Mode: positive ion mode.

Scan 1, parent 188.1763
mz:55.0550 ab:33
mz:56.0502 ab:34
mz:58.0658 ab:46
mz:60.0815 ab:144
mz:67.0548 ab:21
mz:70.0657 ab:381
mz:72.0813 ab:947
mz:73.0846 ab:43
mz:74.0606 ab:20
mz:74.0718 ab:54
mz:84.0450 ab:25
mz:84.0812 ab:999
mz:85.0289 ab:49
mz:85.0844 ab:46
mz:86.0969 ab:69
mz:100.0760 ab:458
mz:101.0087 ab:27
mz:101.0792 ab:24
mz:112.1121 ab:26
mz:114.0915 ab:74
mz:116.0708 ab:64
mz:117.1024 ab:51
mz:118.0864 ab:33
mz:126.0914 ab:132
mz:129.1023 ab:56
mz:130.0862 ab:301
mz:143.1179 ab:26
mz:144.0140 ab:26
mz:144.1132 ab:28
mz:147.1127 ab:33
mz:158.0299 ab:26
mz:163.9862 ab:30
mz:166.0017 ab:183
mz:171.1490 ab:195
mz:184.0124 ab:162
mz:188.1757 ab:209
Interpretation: Tentatively N1-Acetylspermidine, CC(=O)NCCCNCCCCN (C9H21N3O, [M+H]+). Elutes at 0.3 min.
Structure candidates for C9H21N3O [M+H]+, most likely first: N1-Acetylspermidine, CC(=O)NCCCNCCCCN 63%; N8-Acetylspermidine, CC(=O)NCCCCNCCCN 5%; something else 32%
Assigned peaks: 58.0658: C3H8N+; 60.0815: C3H10N+; 70.0657: C4H8N+; 72.0813: C4H10N+; 84.0812: C5H10N+; 86.0969: C5H12N+; 100.0760: C5H10NO+; 114.0915: C6H12NO+; 117.1024: C5H13N2O+; 129.1023: C6H13N2O+; 171.1490: C9H19N2O+; 188.1757: C9H22N3O+ precursor

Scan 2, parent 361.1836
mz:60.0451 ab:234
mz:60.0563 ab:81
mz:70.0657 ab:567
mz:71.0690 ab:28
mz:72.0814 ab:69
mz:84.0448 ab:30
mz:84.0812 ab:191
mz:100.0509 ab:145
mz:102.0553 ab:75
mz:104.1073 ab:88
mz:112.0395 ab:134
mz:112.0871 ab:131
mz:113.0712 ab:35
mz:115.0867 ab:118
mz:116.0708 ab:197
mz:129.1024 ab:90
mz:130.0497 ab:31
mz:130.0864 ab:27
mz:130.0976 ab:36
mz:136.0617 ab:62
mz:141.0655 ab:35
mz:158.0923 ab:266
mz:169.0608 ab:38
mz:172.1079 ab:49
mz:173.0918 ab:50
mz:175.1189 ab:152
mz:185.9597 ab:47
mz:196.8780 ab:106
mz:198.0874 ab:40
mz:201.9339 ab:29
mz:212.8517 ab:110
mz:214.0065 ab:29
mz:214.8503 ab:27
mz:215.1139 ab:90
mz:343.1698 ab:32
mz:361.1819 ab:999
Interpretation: Best ion formula, uncertain: C13H25N6O6+. Elutes at 0.3 min.
Assigned peaks: 60.0451: C2H6NO+; 70.0657: C4H8N+; 72.0814: C4H10N+; 84.0448: C4H6NO+; 84.0812: C5H10N+; 100.0509: C3H6N3O+; 102.0553: C4H8NO2+; 104.1073: C5H14NO+; 112.0395: C5H6NO2+; 112.0871: C5H10N3+; 113.0712: C5H9N2O+; 115.0867: C5H11N2O+; 116.0708: C5H10NO2+; 129.1024: C6H13N2O+; 130.0497: C5H8NO3+; 130.0864: C6H12NO2+; 130.0976: C5H12N3O+; 141.0655: C6H9N2O2+; 158.0923: C6H12N3O2+; 169.0608: C7H9N2O3+; 172.1079: C7H14N3O2+; 173.0918: C7H13N2O3+; 175.1189: C6H15N4O2+; 198.0874: C8H12N3O3+; 215.1139: C8H15N4O3+; 361.1819: C13H25N6O6+ precursor

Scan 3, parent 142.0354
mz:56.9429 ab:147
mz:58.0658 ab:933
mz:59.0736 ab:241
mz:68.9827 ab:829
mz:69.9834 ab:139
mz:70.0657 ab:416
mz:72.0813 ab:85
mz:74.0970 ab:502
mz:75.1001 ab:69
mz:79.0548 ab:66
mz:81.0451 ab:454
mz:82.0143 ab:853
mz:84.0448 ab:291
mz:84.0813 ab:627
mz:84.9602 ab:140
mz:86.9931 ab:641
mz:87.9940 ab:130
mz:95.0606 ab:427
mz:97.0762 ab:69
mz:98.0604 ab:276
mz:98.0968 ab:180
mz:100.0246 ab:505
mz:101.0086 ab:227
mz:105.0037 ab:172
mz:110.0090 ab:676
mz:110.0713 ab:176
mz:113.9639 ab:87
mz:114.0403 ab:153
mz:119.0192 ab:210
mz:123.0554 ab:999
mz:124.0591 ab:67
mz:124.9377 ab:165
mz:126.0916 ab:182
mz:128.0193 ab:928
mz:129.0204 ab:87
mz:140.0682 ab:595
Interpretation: Mass differences fit CO to 114.0403, CH4O to 110.0090, C2H2O to 100.0246, C2H4O2 to 82.0143. No formula scored well. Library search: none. Elutes at 0.3 min.

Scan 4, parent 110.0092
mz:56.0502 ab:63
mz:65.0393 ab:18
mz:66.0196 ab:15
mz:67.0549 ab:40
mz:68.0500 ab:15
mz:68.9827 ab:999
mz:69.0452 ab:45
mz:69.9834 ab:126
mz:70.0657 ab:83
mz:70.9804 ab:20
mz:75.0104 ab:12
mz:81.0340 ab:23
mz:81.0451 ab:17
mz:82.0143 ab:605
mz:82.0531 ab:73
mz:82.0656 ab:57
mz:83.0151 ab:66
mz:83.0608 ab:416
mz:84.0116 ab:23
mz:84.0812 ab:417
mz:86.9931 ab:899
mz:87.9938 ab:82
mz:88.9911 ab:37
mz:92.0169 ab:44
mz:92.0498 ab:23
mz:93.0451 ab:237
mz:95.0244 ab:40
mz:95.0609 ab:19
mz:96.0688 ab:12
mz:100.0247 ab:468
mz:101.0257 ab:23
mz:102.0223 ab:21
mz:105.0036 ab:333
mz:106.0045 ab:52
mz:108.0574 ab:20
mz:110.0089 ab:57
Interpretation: Likely magnesium adduct ion: MgC3H4NO2+. Elutes at 0.3 min.

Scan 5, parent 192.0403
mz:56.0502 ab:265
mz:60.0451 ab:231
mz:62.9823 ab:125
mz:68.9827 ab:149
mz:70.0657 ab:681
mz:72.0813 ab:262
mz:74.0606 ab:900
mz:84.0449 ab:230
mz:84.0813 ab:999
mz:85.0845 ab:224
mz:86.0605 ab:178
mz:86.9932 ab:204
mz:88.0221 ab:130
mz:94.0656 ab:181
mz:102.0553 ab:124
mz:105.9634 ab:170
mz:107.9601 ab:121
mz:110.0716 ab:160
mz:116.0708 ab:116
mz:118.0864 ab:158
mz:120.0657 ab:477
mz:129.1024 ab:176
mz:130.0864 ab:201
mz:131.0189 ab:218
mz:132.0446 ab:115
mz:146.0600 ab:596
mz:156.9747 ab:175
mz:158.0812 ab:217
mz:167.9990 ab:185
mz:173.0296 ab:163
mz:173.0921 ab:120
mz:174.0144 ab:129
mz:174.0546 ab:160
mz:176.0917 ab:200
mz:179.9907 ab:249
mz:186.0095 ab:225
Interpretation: By mass alone: 116.0708 C5H10NO2+, 84.0449 C4H6NO+, 60.0451 C2H6NO+, 56.0502 C3H6N+. No formula scored well. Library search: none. Elutes at 0.3 min.

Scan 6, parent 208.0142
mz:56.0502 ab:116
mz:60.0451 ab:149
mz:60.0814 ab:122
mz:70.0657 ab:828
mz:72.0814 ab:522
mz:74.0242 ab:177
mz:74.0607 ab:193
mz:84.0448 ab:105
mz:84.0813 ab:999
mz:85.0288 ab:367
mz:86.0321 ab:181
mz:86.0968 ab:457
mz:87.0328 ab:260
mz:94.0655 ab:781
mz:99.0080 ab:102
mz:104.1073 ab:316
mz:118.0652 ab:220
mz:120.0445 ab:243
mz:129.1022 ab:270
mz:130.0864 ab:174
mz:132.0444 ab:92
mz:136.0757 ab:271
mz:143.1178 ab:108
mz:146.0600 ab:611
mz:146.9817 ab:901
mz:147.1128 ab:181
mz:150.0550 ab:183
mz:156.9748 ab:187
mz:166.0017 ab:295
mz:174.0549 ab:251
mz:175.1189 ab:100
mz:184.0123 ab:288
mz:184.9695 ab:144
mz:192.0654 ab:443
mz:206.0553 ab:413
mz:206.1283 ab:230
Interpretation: By mass alone: 99.0080 C4H3O3+, 74.0242 C2H4NO2+, 60.0451 C2H6NO+, 56.0502 C3H6N+. No formula scored well. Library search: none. Elutes at 0.3 min.

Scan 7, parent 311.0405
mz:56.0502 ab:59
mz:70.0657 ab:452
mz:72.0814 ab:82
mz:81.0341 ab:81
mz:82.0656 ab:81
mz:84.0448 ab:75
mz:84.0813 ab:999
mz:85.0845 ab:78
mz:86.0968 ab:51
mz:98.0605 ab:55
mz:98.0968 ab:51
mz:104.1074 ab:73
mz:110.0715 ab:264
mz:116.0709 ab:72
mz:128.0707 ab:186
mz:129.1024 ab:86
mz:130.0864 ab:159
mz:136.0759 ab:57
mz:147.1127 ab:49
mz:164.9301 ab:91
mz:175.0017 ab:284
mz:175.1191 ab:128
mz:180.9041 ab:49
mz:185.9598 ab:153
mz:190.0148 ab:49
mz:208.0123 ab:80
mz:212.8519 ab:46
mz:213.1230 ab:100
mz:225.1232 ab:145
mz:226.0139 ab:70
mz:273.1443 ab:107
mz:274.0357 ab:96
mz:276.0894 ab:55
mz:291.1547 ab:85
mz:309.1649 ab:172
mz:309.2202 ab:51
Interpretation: By mass alone: 110.0715 C5H8N3+, 104.1074 C5H14NO+, 98.0968 C6H12N+, 98.0605 C5H8NO+, 86.0968 C5H12N+, 84.0813 C5H10N+, 84.0448 C4H6NO+, 82.0656 C5H8N+, 81.0341 C5H5O+, 72.0814 C4H10N+, 70.0657 C4H8N+, 56.0502 C3H6N+. No formula scored well. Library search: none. Elutes at 0.3 min.

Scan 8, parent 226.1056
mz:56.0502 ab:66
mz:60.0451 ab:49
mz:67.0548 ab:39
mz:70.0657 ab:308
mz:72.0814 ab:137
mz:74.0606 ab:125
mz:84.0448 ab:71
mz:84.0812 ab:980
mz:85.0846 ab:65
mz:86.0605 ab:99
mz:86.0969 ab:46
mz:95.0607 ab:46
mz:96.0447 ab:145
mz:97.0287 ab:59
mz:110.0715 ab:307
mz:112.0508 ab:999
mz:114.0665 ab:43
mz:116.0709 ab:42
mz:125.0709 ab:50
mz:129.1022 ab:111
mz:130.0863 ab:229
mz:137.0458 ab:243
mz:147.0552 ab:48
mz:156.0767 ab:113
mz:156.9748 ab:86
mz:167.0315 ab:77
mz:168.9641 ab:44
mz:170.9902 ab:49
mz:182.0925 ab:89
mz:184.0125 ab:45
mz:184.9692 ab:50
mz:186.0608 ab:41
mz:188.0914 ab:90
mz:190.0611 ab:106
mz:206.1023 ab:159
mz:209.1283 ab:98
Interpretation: Best ion formula, uncertain: C9H17NNaO4+. This scan alone may not settle the call. Elutes at 0.3 min.
Structure candidates for C9H18NO4 [M+Na]+, most likely first: Acetylcarnitine, CC(=O)OC(CC(=O)O)C[N+](C)(C)C 28%; something else 72%
Assigned peaks: 56.0502: C3H6N+; 60.0451: C2H6NO+; 70.0657: C4H8N+; 72.0814: C4H10N+; 74.0606: C3H8NO+; 84.0448: C4H6NO+; 84.0812: C5H10N+; 86.0605: C4H8NO+; 86.0969: C5H12N+; 96.0447: C5H6NO+; 97.0287: C5H5O2+; 116.0709: C5H10NO2+; 130.0863: C6H12NO2+; 167.0315: C6H8NaO4+; 188.0914: C8H14NO4+

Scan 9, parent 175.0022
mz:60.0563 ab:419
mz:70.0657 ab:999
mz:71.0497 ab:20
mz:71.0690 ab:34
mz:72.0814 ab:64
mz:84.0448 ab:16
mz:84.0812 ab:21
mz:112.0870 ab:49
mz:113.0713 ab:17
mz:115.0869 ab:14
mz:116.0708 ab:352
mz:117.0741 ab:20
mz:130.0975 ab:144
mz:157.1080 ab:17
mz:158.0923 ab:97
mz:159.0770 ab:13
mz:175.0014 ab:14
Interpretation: No formula scored well. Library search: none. Elutes at 0.3 min.

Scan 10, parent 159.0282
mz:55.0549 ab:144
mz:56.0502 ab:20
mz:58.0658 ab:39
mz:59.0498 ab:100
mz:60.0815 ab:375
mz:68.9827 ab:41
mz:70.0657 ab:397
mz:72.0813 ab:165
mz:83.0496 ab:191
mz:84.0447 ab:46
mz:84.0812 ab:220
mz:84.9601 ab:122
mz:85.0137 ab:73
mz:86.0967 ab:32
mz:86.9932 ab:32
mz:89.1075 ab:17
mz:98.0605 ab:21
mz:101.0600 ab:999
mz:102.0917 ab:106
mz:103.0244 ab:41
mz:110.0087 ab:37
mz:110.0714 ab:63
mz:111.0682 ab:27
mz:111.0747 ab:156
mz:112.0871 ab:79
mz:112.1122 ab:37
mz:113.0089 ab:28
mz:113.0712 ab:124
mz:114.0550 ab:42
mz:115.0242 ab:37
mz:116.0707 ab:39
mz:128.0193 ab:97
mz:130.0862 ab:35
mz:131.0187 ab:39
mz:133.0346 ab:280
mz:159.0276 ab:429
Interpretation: By mass alone: 83.0496 C5H7O+, 59.0498 C3H7O+, 55.0549 C4H7+. No formula scored well. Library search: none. Elutes at 0.3 min.

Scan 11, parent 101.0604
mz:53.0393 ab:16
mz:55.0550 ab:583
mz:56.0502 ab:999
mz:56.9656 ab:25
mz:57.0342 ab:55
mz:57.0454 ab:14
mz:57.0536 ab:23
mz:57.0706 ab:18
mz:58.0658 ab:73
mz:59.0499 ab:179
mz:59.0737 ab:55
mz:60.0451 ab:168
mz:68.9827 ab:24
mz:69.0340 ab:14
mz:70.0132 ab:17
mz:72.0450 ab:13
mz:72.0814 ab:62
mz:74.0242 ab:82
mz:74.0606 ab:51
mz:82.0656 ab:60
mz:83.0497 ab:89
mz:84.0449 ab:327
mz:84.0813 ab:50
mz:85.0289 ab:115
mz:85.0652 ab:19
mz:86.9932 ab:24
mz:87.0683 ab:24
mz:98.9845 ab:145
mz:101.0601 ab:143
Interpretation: Ion C5H9O2+, likely [M+H]+ of C5H8O2; structure open. Elutes at 0.4 min.

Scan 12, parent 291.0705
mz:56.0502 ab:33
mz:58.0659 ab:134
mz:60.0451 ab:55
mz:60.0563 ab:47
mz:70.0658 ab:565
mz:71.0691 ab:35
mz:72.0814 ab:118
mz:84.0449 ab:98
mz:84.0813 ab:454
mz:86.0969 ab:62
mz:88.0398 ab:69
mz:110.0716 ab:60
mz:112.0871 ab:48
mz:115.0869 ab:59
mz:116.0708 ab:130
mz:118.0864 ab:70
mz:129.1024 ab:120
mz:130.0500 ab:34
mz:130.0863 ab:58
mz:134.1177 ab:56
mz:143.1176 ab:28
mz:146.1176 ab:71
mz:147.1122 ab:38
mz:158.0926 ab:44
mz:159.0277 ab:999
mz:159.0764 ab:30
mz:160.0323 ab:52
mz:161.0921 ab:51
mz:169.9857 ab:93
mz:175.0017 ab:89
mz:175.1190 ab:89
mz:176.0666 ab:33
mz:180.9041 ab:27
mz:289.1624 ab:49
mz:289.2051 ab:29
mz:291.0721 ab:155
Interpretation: Tentatively Inosine, O=c1nc[nH]c2c1ncn2C1OC(CO)C(O)C1O (C10H12N4O5, [M+Na]+). Elutes at 0.4 min.
Structure candidates for C10H12N4O5 [M+Na]+, most likely first: Inosine, O=c1nc[nH]c2c1ncn2C1OC(CO)C(O)C1O 64%; 2-(hydroxymethyl)-5-(7H-purin-6-yloxy)oxolane-3,4-diol, OCC1OC(Oc2ncnc3nc[nH]c23)C(O)C1O 4%; something else 32%
Assigned peaks: 58.0659: C3H8N+; 60.0451: C2H6NO+; 70.0658: C4H8N+; 72.0814: C4H10N+; 84.0449: C4H6NO+; 84.0813: C5H10N+; 88.0398: C3H6NO2+; 110.0716: C5H8N3+; 112.0871: C5H10N3+; 116.0708: C5H10NO2+; 159.0277: C5H4N4NaO+; 291.0721: C10H12N4NaO5+ precursor

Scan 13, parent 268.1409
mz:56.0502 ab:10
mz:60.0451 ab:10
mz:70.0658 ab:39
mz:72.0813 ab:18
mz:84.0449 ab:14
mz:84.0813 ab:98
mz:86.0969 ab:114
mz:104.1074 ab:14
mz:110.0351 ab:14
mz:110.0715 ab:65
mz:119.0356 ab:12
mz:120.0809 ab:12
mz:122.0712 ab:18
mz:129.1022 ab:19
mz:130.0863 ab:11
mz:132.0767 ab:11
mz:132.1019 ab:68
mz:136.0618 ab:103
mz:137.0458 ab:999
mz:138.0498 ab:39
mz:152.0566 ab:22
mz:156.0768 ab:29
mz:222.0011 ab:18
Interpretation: Ion C11H18N5O3+, likely [M+H]+ of C11H17N5O3; structure open. Elutes at 0.4 min.
Assigned peaks: 84.0813: C5H10N+; 86.0969: C5H12N+; 110.0715: C5H8N3+; 132.1019: C6H14NO2+; 136.0618: C5H6N5+; 137.0458: C5H5N4O+

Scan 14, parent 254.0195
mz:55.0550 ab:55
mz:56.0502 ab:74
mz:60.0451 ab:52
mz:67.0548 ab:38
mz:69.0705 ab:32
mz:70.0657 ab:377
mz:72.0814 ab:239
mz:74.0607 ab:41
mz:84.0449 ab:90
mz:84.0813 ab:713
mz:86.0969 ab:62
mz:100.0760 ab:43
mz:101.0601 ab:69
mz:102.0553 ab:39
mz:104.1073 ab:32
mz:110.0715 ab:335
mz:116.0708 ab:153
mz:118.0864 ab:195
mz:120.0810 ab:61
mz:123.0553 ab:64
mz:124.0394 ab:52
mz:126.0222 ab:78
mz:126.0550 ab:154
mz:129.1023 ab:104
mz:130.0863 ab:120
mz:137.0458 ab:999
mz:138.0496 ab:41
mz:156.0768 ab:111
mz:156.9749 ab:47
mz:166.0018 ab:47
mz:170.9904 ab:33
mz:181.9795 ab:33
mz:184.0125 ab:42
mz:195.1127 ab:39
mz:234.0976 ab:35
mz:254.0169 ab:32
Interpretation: By mass alone: 60.0451 C2H6NO+. No formula scored well. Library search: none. Elutes at 0.4 min.

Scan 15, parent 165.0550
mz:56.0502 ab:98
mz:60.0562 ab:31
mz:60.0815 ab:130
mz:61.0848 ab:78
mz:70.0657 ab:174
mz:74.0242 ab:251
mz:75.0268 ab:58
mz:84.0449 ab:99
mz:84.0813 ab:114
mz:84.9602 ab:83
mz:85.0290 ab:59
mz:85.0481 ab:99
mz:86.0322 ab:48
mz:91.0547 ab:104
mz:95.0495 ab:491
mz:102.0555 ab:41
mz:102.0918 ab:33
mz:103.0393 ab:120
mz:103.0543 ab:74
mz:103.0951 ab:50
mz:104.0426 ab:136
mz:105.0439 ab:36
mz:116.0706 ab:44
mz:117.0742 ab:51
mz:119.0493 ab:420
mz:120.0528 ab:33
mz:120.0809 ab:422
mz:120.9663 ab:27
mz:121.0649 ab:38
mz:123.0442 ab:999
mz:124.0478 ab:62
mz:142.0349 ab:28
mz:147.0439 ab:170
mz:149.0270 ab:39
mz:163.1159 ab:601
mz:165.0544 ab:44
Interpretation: Mass differences fit H2O to 147.0439, C2H2O to 123.0442, CH2O2 to 119.0493, C2H2O3 to 91.0547. By mass alone: 103.0543 C8H7+, 95.0495 C6H7O+, 91.0547 C7H7+, 85.0290 C4H5O2+, 84.0449 C4H6NO+, 60.0815 C3H10N+, 56.0502 C3H6N+. No formula scored well. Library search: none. Elutes at 0.4 min.

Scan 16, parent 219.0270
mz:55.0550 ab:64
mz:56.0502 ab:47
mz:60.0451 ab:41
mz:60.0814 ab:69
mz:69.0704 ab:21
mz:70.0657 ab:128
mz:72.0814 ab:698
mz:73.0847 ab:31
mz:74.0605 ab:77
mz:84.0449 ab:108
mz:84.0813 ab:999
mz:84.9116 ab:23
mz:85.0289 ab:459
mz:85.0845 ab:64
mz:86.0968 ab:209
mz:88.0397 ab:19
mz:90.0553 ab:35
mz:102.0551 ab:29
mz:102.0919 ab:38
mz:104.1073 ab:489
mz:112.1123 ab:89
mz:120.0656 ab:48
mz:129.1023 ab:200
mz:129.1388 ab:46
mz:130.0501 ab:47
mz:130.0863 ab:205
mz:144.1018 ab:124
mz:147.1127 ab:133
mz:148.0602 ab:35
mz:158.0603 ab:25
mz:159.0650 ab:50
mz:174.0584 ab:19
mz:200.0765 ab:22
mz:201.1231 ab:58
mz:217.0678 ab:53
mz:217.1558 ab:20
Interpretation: By mass alone: 85.0289 C4H5O2+, 84.0449 C4H6NO+, 74.0605 C3H8NO+, 70.0657 C4H8N+. No formula scored well. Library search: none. Elutes at 0.4 min.

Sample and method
Sample origin: Mus musculus
MS platform: Q Exactive Plus
Preparation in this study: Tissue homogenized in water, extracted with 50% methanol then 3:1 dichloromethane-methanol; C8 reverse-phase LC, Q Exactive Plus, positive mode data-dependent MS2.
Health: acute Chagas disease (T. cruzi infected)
Intestine segment position: A
Material: large intestine tissue
Time: 10 days of treatment
Treatment: carnitine
Project: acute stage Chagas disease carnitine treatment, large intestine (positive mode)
